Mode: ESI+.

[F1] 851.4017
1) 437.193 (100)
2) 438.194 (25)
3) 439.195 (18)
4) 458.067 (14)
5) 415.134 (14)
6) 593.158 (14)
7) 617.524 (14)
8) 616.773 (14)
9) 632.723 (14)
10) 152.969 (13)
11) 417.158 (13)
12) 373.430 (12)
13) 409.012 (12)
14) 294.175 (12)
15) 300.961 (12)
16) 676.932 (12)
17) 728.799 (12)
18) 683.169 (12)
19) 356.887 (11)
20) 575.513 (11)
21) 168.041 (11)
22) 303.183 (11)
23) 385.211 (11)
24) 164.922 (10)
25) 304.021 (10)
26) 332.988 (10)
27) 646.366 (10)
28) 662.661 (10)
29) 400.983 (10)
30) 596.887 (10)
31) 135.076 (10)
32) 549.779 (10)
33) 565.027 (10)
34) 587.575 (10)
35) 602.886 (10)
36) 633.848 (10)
Tentative composition C48H60NaO12+. This scan alone may not settle the call. RT = 6.0 min

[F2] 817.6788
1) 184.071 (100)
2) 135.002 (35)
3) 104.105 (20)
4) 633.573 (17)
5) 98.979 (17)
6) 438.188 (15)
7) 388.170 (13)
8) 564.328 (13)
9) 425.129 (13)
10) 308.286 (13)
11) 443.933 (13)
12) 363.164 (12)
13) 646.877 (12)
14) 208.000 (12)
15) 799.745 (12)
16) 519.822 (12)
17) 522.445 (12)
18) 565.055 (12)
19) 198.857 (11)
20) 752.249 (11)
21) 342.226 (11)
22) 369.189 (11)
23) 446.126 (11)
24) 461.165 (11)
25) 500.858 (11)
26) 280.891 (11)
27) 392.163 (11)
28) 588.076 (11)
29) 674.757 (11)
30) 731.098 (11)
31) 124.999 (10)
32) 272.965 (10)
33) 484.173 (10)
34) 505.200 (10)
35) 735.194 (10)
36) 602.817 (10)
Likely the lipid PC O-38:2 (C46H90NO7P, [M+NH4]+). RT = 6.3 min

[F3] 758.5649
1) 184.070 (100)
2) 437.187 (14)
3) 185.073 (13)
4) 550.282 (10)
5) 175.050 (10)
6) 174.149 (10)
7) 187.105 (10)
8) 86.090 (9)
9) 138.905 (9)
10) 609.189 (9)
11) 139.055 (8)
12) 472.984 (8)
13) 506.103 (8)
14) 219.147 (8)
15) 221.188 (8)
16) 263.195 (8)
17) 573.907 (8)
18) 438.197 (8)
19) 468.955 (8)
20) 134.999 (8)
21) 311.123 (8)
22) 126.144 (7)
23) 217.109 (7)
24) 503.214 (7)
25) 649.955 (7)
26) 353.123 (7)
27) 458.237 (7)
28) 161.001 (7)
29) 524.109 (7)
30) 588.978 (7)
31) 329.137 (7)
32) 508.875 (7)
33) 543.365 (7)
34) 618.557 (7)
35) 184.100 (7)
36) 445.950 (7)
Tentative composition C42H81NO8P+. RT = 6.3 min

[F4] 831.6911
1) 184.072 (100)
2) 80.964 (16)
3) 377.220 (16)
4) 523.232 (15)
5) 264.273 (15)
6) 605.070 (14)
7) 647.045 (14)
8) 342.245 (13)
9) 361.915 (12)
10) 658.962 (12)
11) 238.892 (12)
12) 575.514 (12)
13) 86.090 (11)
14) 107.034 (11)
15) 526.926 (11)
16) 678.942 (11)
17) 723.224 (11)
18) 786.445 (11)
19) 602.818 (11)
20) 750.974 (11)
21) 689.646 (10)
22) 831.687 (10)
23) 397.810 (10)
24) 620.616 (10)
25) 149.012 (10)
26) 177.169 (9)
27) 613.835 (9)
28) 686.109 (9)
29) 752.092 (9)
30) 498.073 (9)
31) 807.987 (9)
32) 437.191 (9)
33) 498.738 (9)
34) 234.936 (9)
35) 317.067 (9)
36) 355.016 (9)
Tentative composition C47H96N2O7P+. This scan alone may not settle the call. Some main peaks are unassigned, so the spectrum may be mixed. RT = 6.3 min

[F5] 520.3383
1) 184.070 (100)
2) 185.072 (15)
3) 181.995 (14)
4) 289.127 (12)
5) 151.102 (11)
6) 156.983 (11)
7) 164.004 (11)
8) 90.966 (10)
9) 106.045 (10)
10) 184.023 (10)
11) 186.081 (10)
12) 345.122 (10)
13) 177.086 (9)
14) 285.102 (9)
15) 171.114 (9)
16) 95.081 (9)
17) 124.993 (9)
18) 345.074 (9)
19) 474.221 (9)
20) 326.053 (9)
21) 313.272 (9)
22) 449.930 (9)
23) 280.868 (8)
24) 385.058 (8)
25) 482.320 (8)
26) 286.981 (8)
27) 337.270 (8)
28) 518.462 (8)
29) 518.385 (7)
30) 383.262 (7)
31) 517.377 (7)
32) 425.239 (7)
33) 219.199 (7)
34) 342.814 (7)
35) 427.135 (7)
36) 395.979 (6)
Tentative composition C26H51NO7P+. This scan alone may not settle the call. RT = 6.4 min

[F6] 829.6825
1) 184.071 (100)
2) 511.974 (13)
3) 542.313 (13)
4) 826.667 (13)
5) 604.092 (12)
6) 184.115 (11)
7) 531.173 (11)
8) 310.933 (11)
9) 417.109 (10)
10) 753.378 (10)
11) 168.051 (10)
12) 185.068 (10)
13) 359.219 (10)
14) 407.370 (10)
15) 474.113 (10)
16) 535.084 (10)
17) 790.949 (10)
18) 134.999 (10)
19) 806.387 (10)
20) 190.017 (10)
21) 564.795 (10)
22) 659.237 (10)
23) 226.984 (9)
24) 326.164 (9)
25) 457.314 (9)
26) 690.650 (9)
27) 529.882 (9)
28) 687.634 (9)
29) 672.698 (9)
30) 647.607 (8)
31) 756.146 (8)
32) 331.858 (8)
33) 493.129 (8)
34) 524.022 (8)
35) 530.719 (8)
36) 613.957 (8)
Tentative composition C47H94N2O7P+. This scan alone may not settle the call. RT = 6.6 min

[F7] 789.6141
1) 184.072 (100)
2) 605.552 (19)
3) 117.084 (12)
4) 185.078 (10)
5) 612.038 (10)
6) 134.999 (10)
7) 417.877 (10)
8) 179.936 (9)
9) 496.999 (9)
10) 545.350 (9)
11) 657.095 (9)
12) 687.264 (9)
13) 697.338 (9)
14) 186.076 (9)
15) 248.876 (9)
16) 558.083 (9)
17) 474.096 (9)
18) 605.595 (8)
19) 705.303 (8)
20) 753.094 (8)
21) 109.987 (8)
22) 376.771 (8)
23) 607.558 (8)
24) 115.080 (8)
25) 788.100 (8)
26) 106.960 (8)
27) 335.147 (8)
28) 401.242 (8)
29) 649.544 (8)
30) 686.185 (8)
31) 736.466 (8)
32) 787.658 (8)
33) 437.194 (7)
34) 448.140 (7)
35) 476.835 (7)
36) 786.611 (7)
Tentative composition C43H86N2O8P+. RT = 6.6 min.
Peaks:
m/z 109.987 C4NO3+
m/z 605.595 C39H77N2O2+
m/z 649.544 C39H73N2O5+

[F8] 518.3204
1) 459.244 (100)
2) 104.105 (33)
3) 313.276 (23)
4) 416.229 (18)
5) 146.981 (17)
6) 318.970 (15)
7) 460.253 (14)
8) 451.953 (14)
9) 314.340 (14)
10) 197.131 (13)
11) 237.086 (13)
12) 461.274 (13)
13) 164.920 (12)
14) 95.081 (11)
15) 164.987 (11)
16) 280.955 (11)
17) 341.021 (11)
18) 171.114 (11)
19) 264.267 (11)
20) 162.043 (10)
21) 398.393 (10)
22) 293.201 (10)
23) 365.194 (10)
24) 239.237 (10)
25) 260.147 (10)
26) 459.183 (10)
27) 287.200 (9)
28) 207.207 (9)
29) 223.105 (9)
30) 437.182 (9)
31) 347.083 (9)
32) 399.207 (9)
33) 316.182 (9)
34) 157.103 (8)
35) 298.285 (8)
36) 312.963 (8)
Likely the lipid LPC 16:0 (C24H50NO7P, [M+Na]+). RT = 6.7 min.
Peaks:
m/z 146.981 C2H5NaO4P+
m/z 197.131 C15H17+
m/z 239.237 C16H31O+
m/z 314.340 C20H44NO+
m/z 459.244 C21H41NaO7P+ loss of C3H9N

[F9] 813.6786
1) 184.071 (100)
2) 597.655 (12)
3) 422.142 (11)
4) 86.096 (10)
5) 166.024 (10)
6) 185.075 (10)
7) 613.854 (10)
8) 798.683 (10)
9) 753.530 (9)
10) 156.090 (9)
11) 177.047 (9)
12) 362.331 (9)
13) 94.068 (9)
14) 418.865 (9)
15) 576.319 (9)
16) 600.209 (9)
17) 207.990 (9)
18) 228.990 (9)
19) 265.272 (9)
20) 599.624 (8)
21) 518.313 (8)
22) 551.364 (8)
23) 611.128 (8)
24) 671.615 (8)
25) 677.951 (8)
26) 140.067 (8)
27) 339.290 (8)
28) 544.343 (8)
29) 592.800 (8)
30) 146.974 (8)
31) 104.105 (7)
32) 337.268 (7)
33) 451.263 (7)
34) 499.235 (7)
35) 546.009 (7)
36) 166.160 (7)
Tentative composition C47H94N2O6P+. This scan alone may not settle the call. RT = 6.8 min.
Peaks:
m/z 86.096 C5H12N+
m/z 166.024 C4H9NO4P+

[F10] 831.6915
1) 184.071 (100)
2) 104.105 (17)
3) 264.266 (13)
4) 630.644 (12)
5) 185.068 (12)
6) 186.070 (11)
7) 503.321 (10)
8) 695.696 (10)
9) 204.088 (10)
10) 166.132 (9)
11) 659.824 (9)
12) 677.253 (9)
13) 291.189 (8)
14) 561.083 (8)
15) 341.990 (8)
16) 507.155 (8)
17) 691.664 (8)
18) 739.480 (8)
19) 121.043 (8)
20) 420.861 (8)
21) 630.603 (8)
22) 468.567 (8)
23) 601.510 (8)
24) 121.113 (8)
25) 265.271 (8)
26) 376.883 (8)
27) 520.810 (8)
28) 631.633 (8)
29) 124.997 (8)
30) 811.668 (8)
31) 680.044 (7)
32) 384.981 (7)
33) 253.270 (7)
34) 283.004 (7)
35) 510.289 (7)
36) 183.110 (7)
Tentatively the lipid SM 42:1;O3 (C47H95N2O7P, [M+H]+). RT = 6.9 min.
Peaks:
m/z 104.105 C5H14NO+
m/z 124.997 C4HN2O3+
m/z 185.068 C4H14N2O4P+
m/z 264.266 C18H34N+

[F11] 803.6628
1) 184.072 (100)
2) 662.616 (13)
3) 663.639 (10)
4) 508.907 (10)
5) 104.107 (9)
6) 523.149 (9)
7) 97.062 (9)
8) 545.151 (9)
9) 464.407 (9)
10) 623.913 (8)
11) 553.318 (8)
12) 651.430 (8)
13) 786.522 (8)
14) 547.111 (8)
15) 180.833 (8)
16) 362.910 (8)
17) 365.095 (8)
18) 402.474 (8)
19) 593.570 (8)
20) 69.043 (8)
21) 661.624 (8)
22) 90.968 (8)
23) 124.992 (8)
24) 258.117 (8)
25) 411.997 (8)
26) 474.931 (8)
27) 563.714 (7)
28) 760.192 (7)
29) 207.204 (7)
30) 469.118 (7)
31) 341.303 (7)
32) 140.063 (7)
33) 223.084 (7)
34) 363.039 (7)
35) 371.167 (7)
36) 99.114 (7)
Tentative composition C45H92N2O7P+. RT = 7.2 min.
Peaks:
m/z 69.043 C3H5N2+
m/z 104.107 C5H14NO+
m/z 341.303 C21H41O3+
m/z 464.407 C29H54NO3+
m/z 662.616 C39H85NO4P+
m/z 663.639 C42H83N2O3+

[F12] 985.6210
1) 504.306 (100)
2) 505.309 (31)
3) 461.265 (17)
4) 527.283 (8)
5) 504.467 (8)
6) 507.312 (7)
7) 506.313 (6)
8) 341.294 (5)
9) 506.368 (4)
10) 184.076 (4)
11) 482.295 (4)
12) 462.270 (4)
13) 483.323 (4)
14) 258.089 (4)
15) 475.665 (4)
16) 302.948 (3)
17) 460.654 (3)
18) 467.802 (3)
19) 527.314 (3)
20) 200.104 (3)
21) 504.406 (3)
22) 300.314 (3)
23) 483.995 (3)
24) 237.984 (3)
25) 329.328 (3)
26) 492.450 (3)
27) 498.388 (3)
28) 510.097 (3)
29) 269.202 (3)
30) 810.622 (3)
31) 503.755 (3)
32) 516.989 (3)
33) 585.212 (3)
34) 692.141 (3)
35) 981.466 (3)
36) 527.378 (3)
Tentative composition C46H96N2NaO14P2+. This scan alone may not settle the call. RT = 7.3 min

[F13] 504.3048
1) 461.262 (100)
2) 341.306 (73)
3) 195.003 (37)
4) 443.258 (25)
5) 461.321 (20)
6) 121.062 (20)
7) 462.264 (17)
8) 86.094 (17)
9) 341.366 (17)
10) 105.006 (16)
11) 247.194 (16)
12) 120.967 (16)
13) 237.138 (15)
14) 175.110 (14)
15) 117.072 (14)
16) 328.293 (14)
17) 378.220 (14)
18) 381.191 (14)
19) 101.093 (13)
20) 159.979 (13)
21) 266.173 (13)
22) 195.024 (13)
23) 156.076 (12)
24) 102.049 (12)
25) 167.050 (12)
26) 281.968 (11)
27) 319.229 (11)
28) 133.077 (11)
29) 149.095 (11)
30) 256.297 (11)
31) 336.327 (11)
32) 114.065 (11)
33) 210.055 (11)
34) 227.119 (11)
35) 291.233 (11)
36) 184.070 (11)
Likely the lipid LPE 18:0 (C23H48NO7P, [M+Na]+). RT = 7.4 min.
Peaks:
m/z 121.062 C6H10NaO+
m/z 149.095 C10H13O+
m/z 159.979 C4H3NO4P+
m/z 175.110 C12H15O+
m/z 195.003 C3H9NaO6P+
m/z 256.297 C17H38N+
m/z 336.327 C22H42NO+
m/z 341.306 C21H41O3+
m/z 461.262 C21H43NaO7P+ loss of C2H5N

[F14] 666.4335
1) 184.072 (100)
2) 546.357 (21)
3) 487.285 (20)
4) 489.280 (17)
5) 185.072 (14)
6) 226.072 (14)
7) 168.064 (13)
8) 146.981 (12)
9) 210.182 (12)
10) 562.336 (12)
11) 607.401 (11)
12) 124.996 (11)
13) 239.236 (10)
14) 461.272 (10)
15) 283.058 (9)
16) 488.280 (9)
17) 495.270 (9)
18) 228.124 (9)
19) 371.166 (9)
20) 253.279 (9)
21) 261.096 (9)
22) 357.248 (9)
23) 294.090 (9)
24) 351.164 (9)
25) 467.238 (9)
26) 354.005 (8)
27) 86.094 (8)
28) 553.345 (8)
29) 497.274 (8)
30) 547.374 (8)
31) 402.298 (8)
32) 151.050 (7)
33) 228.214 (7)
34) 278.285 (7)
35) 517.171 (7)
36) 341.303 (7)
Tentative composition C33H65NO10P+. RT = 7.4 min.
Peaks:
m/z 151.050 C5H12O3P+
m/z 168.064 C8H10NO3+
m/z 226.072 C10H12NO5+
m/z 228.124 C11H18NO4+
m/z 239.236 C16H31O+
m/z 261.096 C11H17O7+
m/z 278.285 C19H36N+
m/z 341.303 C21H41O3+
m/z 467.238 C21H40O9P+
m/z 489.280 C21H46O10P+
m/z 495.270 C23H44O9P+
m/z 547.374 C29H56O7P+
m/z 553.345 C27H54O9P+

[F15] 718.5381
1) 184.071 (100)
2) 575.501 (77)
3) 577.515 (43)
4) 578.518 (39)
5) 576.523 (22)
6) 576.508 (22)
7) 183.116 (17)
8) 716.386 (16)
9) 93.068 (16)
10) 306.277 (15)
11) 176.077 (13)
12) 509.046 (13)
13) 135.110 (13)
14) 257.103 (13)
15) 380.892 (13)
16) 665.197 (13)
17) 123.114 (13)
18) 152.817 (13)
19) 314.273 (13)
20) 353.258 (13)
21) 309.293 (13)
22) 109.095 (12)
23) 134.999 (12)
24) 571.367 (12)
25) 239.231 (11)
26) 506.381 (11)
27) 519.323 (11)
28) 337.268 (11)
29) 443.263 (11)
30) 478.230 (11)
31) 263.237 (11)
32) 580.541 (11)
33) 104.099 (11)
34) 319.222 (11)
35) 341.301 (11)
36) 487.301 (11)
Tentative composition C39H77NO8P+. RT = 7.5 min

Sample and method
Source given for the study: Homo sapiens
MS platform: maXis
Preparation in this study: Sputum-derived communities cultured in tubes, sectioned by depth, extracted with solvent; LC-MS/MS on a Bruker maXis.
Sample metadata: treatment: untreated; material: sputum culture section
Dataset: 3D WinCF Tubes
Accession: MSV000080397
